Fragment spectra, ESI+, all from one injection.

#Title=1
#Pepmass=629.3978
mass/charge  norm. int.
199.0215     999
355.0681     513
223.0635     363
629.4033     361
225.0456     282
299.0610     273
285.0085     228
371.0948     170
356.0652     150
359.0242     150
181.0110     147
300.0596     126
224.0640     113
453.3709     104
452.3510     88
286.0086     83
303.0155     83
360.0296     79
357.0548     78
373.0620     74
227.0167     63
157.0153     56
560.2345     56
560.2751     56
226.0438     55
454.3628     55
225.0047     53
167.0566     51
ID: C35H58NaO8+; most likely C35H58O8 as [M+Na]+. No structure assigned. Much of the strong signal is not assigned to this ion. Observed at 8.1 min.

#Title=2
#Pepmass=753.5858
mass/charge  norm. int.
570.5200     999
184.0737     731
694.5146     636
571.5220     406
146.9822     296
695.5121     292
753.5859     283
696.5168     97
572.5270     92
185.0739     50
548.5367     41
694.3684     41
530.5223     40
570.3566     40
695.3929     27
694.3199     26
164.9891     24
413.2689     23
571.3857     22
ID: Probably SM 36:1;O2, C41H83N2O6P, as [M+Na]+. Observed at 8.2 min.
Assigned peaks: 146.9822 C2H5NaO4P+ | 694.5146 C38H74NNaO6P+ (loss of C3H9N) | 695.5121 C37H73N2NaO6P+ (loss of C4H10) | 753.5859 C41H83N2NaO6P+ (precursor)

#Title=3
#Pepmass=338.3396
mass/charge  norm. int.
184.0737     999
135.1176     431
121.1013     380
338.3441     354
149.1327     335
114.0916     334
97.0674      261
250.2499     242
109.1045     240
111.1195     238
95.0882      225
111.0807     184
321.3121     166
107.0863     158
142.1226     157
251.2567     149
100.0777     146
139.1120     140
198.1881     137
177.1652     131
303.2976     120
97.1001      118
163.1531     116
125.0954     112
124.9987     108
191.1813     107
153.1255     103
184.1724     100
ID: Mass differences fit NH3 to 321.3121. Low-mass fragments fit 135.1176 C10H15+, 121.1013 C9H13+, 114.0916 C6H12NO+, 111.0807 C7H11O+, 107.0863 C8H11+, 97.1001 C7H13+. Observed at 8.3 min.

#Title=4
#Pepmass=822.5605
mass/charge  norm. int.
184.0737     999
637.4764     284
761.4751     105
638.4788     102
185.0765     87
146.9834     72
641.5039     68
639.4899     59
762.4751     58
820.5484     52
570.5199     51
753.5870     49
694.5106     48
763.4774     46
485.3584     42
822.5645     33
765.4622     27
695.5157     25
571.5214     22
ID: Probably PC 38:6;O, C46H80NO9P, as [M+H]+. A better scan would help confirm this. Observed at 8.4 min.
Assigned peaks: 146.9834 C4H4O4P+ | 637.4764 C34H70O8P+ (loss of C12H11NO) | 639.4899 C41H68O3P+ (loss of C5H13NO6) | 641.5039 C41H70O3P+ (loss of C5H11NO6) | 822.5645 C46H81NO9P+ (precursor)

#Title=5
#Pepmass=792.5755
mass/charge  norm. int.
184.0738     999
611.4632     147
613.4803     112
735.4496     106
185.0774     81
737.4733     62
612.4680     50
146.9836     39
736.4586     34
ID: Best ion formula, uncertain: C42H83NO10P+. A better scan would help confirm this. Observed at 8.5 min.

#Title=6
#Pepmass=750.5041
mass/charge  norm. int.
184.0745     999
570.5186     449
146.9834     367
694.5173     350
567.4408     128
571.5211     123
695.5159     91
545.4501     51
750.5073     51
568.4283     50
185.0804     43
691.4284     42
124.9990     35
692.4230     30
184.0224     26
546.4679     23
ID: C42H73NO8P+; most likely C42H72NO8P as [M+H]+. No structure assigned. Observed at 8.5 min.
Assigned peaks: 146.9834 C4H4O4P+ | 691.4284 C39H64O8P+ (loss of C3H9N) | 694.5173 C40H73NO6P+ (loss of C2O2) | 750.5073 C42H73NO8P+ (precursor)

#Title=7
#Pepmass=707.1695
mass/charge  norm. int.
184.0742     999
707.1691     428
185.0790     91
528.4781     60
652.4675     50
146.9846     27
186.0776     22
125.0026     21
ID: Likely siloxane background ion. A better scan would help confirm this. Observed at 8.6 min.

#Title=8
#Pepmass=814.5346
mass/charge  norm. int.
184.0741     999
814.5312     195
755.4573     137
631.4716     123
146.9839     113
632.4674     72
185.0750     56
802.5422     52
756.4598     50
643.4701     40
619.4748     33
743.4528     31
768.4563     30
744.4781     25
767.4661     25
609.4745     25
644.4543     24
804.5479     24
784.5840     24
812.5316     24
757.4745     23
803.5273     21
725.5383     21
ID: The ion is C45H78NNaO8P+. A better scan would help confirm this. Observed at 8.8 min.
Assigned peaks: 146.9839 C4H4O4P+ | 755.4573 C42H69NaO8P+ (loss of C3H9N) | 814.5312 C45H78NNaO8P+ (precursor)

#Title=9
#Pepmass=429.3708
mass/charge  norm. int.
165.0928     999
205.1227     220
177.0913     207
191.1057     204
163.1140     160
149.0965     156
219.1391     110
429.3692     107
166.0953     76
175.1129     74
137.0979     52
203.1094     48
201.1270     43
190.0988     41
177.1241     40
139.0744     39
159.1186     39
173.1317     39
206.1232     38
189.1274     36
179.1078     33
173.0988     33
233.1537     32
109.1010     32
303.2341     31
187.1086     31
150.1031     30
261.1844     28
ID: The ion is C29H49O2+. A better scan would help confirm this. Much of the strong signal is not assigned to this ion. Observed at 8.8 min.

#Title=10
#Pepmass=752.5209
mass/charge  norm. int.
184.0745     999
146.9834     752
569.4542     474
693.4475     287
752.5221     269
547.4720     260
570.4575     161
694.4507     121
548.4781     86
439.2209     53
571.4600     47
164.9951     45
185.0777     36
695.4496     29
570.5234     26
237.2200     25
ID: Tentatively the lipid PC 34:5 (C42H74NO8P, [M+H]+). Observed at 9.0 min.
Assigned peaks: 146.9834 C4H4O4P+ | 164.9951 C4H6O5P+ | 439.2209 C23H36O6P+ | 547.4720 C35H63O4+ | 693.4475 C39H66O8P+ (loss of C3H9N) | 752.5221 C42H75NO8P+ (precursor)

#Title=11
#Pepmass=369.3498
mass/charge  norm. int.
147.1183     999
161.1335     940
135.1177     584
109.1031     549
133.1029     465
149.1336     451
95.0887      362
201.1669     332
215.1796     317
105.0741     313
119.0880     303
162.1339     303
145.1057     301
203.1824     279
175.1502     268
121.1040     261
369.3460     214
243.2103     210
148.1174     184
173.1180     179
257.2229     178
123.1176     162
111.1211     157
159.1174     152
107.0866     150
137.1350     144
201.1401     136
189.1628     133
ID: The ion is C27H45+. A better scan would help confirm this. Much of the strong signal is not assigned to this ion. Observed at 9.2 min.

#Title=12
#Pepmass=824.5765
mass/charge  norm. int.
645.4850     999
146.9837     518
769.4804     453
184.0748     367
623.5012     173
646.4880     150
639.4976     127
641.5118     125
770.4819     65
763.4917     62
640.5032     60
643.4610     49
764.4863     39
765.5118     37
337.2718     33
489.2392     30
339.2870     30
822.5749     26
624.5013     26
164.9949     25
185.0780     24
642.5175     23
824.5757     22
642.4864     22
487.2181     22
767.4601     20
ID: C46H83NO9P+; most likely C46H82NO9P as [M+H]+. No structure assigned. A better scan would help confirm this. Observed at 9.3 min.
Assigned peaks: 146.9837 C4H4O4P+ | 824.5757 C46H83NO9P+ (precursor)

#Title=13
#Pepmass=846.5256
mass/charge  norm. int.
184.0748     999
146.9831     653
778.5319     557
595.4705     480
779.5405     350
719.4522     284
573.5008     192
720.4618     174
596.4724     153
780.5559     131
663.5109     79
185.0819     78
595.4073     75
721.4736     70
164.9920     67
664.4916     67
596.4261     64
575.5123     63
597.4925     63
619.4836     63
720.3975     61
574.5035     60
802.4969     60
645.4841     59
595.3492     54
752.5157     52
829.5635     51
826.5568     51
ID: Best ion formula, uncertain: C45H78NNaO10P+. Another ion of the same compound would help confirm this. Observed at 9.3 min.
Assigned peaks: 146.9831 C4H4O4P+ | 164.9920 C2H7NaO5P+ | 721.4736 C39H71NaO8P+ (loss of C6H7NO2) | 779.5405 C44H78NO8P+•

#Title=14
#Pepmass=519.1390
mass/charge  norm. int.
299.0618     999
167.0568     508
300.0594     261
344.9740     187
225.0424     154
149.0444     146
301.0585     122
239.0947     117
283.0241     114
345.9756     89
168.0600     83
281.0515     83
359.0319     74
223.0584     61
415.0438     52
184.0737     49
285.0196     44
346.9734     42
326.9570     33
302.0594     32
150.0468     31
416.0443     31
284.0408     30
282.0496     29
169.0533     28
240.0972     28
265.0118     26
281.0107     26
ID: Likely siloxane background ion. Observed at 9.3 min.

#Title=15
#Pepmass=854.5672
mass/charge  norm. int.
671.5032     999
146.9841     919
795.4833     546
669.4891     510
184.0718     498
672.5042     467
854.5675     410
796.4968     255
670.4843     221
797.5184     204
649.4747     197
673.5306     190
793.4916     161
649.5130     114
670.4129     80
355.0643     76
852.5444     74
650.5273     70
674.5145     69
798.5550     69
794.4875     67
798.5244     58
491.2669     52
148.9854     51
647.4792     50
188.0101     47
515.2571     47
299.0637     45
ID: C48H82NNaO8P+; most likely C48H82NO8P as [M+Na]+. No structure assigned. Observed at 9.4 min.
Assigned peaks: 146.9841 C4H4O4P+ | 299.0637 C11H17NaO6P+ | 491.2669 C29H41NaO3P+ | 669.4891 C45H65O4+ (loss of C3H17NNaO4P) | 796.4968 C45H74NaO8P+• | 854.5675 C48H82NNaO8P+ (precursor)

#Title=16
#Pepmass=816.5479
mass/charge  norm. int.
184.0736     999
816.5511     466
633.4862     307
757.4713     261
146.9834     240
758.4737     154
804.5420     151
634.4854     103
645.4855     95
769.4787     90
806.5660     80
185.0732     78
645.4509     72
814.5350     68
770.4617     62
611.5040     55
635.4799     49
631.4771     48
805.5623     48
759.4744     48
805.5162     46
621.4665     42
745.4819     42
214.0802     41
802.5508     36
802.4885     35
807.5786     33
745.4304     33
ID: C47H79NO8P+; most likely C47H78NO8P as [M+H]+. No structure assigned. Observed at 9.4 min.
Assigned peaks: 146.9834 C4H4O4P+ | 758.4737 C43H69NO8P+ (loss of C4H10) | 816.5511 C47H79NO8P+ (precursor)

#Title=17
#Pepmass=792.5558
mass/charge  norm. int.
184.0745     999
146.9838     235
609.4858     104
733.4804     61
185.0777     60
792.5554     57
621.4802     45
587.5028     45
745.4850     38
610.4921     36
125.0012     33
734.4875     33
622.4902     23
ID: Best ion formula, uncertain: C45H79NO8P+. Observed at 9.8 min.
Assigned peaks: 146.9838 C4H4O4P+ | 587.5028 C38H67O4+ | 621.4802 C34H70O7P+ (loss of C11H9NO) | 733.4804 C42H70O8P+ (loss of C3H9N) | 792.5554 C45H79NO8P+ (precursor)

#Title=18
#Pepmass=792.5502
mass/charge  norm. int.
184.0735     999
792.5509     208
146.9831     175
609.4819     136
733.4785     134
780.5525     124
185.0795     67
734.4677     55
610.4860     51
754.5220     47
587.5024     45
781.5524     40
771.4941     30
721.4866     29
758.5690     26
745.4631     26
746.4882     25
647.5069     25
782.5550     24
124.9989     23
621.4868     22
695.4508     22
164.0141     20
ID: Best ion formula, uncertain: C45H79NO8P+. A better scan would help confirm this. Observed at 10.3 min.
Assigned peaks: 146.9831 C4H4O4P+ | 587.5024 C38H67O4+ | 733.4785 C42H70O8P+ (loss of C3H9N) | 792.5509 C45H79NO8P+ (precursor)

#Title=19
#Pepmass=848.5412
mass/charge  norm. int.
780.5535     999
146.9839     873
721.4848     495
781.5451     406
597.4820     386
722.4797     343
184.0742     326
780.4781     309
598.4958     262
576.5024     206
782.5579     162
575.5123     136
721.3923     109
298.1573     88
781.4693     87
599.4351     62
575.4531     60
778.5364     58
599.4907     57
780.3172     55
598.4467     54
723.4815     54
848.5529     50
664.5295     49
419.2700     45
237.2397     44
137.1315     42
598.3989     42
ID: Best ion formula, uncertain: C45H80NNaO10P+. Another ion of the same compound would help confirm this. Observed at 10.5 min.
Assigned peaks: 137.1315 C10H17+ | 146.9839 C4H4O4P+ | 598.3989 C34H58NNaO4P+ | 721.3923 C36H61NNaO10P+• | 780.4781 C40H72NNaO10P+ (loss of C5H8)

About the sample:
Source given for the study: animalia
MS platform: maXis
Preparation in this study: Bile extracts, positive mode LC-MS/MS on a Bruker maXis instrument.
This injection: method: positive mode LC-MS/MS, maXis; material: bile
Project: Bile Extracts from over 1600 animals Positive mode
